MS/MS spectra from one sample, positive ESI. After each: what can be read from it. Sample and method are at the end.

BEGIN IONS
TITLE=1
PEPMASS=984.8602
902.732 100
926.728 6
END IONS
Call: Best ion formula, uncertain: C60H115NNaO7+. Another ion of the same compound would help confirm this. Retention 10.0 min.

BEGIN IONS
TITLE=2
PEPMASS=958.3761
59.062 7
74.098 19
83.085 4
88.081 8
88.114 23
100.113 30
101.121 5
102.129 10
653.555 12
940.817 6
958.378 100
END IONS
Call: By mass alone: 102.129 C6H16N+, 100.113 C6H14N+, 83.085 C6H11+. Retention 10.4 min.

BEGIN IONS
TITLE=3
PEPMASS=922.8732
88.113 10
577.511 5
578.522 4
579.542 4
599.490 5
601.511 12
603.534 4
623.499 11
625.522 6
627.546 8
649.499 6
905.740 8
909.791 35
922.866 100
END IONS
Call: Composition C58H116NO6+; not identified further. This scan alone may not settle the call. Retention 10.8 min.

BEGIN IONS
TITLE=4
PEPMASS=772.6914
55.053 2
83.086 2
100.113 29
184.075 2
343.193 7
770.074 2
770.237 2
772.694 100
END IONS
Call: By mass alone: 100.113 C6H14N+, 83.086 C6H11+, 55.053 C4H7+. Retention 10.5 min.

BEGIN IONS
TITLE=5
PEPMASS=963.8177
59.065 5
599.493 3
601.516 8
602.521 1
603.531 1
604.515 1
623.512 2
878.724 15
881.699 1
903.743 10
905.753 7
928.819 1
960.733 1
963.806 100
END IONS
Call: Best ion formula, uncertain: C61H107N2O6+. Another ion of the same compound would help confirm this. Retention 10.2 min.
Peak formulas, by exact mass: 599.493 C38H65NO4+•; 878.724 C56H96NO6+ (C5H11N lost); 903.743 C59H99O6+ (C2H8N2 lost); 905.753 C58H99NO6+•; 963.806 C61H107N2O6+ precursor

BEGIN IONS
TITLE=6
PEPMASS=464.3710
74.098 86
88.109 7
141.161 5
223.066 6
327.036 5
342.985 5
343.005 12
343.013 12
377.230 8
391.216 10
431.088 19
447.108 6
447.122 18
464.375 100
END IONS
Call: Best ion formula, uncertain: C28H50NO4+. This scan alone may not settle the call. Retention 11.0 min.

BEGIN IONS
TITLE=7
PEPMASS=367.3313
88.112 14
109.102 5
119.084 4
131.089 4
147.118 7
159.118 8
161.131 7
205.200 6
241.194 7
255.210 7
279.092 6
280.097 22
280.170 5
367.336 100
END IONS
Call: By mass alone: 159.118 C12H15+, 147.118 C11H15+, 109.102 C8H13+, 88.112 C5H14N+. Retention 10.5 min.

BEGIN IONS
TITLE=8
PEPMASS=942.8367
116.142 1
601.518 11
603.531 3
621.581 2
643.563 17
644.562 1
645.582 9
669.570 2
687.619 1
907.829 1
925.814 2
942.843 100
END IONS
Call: Best ion formula, uncertain: C60H110NO6+. Retention 10.8 min.

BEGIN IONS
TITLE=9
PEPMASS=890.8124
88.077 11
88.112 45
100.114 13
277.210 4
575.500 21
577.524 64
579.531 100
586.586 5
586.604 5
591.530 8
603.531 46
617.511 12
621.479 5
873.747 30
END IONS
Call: Composition C56H108NO6+; not identified further. This scan alone may not settle the call. Retention 10.1 min.

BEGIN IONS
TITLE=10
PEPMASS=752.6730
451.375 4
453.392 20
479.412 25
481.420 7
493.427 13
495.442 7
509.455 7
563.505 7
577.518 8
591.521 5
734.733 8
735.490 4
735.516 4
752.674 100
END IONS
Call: Best ion formula, uncertain: C46H90NO6+. Retention 9.6 min.
Peak formulas, by exact mass: 453.392 C28H53O4+; 479.412 C30H55O4+; 493.427 C31H57O4+; 495.442 C31H59O4+; 509.455 C32H61O4+; 563.505 C36H67O4+ (C10H23NO2 lost); 577.518 C37H69O4+ (C9H21NO2 lost); 591.521 C37H69NO4+•; 752.674 C46H90NO6+ precursor

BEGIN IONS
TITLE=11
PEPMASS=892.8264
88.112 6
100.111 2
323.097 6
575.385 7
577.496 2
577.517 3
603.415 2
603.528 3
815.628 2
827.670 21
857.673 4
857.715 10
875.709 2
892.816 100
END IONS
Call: Best ion formula, uncertain: C56H110NO6+. This scan alone may not settle the call. Retention 10.3 min.

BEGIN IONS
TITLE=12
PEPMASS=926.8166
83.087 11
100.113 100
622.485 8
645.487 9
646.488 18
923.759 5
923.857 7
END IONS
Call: Best ion formula, uncertain: C59H108NO6+. This scan alone may not settle the call. Retention 9.9 min.

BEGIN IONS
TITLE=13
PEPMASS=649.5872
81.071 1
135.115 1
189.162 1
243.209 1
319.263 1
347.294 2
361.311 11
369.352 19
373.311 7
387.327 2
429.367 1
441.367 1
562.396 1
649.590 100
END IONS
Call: Tentatively the lipid CE 18:2 (C45H76O2, [M+H]+). Retention 10.7 min.
Peak formulas, by exact mass: 81.071 C6H9+; 319.263 C21H35O2+; 347.294 C23H39O2+; 361.311 C24H41O2+; 369.352 C27H45+; 373.311 C25H41O2+; 387.327 C26H43O2+; 649.590 C45H77O2+ precursor

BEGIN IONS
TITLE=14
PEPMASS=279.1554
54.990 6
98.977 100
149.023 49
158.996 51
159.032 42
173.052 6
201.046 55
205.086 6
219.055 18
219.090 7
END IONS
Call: Likely calcium adduct ion: CaC10H27N2O4+. Retention 11.0 min.

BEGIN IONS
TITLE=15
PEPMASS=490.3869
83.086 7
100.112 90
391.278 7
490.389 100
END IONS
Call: Likely formula C30H51NO4 ([M+H]+, ion C30H52NO4+). Retention 11.1 min.
Peak formulas, by exact mass: 83.086 C6H11+; 100.112 C6H14N+; 490.389 C30H52NO4+ precursor

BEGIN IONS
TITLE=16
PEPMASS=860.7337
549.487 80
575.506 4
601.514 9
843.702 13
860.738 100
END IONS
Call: Best ion formula, uncertain: C53H98NO7+. Retention 9.6 min.
Peak formulas, by exact mass: 549.487 C35H65O4+; 575.506 C37H67O4+; 843.702 C53H95O7+ (NH3 lost); 860.738 C53H98NO7+ precursor

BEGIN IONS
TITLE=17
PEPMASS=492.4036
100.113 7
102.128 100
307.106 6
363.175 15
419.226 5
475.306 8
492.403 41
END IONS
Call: By mass alone: 102.128 C6H16N+, 100.113 C6H14N+. Candidate ion formulas, none certain: C30H54NO4+, score 0.25. Retention 9.9 min.

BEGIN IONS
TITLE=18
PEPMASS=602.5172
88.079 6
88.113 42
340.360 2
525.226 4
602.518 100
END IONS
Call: Best ion formula, uncertain: C38H68NO4+. This scan alone may not settle the call. Retention 9.6 min.
Peak formulas, by exact mass: 88.113 C5H14N+; 340.360 C22H46NO+; 602.518 C38H68NO4+ precursor
Candidates for C38H67NO4 [M+H]+, with the chance of each: CCCCCNC(=O)CCCCCCCCCCCCCOC1CC2(C)C(O)CCC2C2CCC3CC(=O)CCC3(C)C12 14%; other 86%

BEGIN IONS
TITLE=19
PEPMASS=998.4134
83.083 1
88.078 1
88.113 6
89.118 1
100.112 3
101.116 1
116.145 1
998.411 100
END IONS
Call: By mass alone: 116.145 C7H18N+, 100.112 C6H14N+, 88.113 C5H14N+. Retention 10.4 min.

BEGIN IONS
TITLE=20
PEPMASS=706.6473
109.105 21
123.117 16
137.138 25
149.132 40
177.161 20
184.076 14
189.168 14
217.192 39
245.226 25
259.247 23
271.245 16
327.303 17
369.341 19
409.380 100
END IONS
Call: Likely formula C48H80O2 ([M+NH4]+, ion C48H84NO2+). Retention 9.9 min.

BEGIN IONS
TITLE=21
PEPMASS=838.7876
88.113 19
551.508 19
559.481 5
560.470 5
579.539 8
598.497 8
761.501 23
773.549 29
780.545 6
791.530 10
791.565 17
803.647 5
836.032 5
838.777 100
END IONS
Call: Best ion formula, uncertain: C52H104NO6+. Retention 10.0 min.

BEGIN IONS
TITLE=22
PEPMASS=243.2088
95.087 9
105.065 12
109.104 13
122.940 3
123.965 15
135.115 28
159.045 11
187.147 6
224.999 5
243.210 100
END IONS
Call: Composition C18H27+; not identified further. This scan alone may not settle the call. Retention 10.7 min.

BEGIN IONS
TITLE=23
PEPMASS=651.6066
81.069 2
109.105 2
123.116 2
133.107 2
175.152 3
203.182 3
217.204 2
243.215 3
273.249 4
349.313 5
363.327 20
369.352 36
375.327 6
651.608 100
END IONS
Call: Tentatively the lipid CE 18:1 (C45H78O2, [M+H]+). Retention 10.8 min.
Peak formulas, by exact mass: 81.069 C6H9+; 123.116 C9H15+; 349.313 C23H41O2+; 363.327 C24H43O2+; 369.352 C27H45+; 375.327 C25H43O2+; 651.608 C45H79O2+ precursor

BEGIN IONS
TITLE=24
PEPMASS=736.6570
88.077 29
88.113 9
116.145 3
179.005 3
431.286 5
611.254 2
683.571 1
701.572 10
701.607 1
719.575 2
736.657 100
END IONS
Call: By mass alone: 88.113 C5H14N+, 88.077 C4H10NO+. Retention 10.7 min.

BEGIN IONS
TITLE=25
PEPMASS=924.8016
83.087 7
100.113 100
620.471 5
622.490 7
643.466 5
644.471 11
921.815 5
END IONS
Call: By mass alone: 100.113 C6H14N+, 83.087 C6H11+. Retention 9.7 min.

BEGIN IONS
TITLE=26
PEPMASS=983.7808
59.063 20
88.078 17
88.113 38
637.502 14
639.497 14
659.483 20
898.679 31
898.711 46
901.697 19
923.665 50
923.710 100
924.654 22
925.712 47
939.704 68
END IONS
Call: Best ion formula, uncertain: C63H103N2O6+. Another ion of the same compound would help confirm this. Retention 9.8 min.
Peak formulas, by exact mass: 88.113 C5H14N+; 637.502 C45H65O2+; 639.497 C41H67O5+; 659.483 C42H63N2O4+; 898.679 C57H90N2O6+•; 898.711 C62H92NO3+ (CH11NO3 lost); 901.697 C61H91NO4+•; 923.710 C61H95O6+ (C2H8N2 lost); 925.712 C60H95NO6+•

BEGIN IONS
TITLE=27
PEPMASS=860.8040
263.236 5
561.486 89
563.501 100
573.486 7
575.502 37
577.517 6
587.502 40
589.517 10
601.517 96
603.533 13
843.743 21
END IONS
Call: Best ion formula, uncertain: C55H106NO5+. Retention 10.2 min.
Peak formulas, by exact mass: 263.236 C18H31O+; 561.486 C36H65O4+; 563.501 C36H67O4+; 575.502 C37H67O4+; 577.517 C37H69O4+; 589.517 C38H69O4+; 603.533 C39H71O4+

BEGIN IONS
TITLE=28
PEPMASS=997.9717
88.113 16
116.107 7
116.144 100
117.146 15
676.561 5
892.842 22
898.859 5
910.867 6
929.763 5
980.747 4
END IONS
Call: By mass alone: 116.144 C7H18N+, 88.113 C5H14N+. Retention 10.2 min.

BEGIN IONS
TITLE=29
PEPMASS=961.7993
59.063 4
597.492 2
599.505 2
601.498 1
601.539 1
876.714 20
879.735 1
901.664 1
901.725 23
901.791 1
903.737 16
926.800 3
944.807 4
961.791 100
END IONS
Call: Best ion formula, uncertain: C61H105N2O6+. Another ion of the same compound would help confirm this. Retention 10.0 min.
Peak formulas, by exact mass: 599.505 C39H67O4+; 876.714 C56H94NO6+ (C5H11N lost); 879.735 C59H95N2O3+ (C2H10O3 lost); 901.725 C59H97O6+ (C2H8N2 lost); 903.737 C58H97NO6+•; 961.791 C61H105N2O6+ precursor

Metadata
Organism or sample type: Homo sapiens
Study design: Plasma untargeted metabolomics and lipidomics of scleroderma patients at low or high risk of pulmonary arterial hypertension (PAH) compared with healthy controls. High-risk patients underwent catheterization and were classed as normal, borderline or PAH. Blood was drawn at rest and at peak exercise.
Clinical group: scleroderma with PAH
Material: plasma
Treatment: rest
Method: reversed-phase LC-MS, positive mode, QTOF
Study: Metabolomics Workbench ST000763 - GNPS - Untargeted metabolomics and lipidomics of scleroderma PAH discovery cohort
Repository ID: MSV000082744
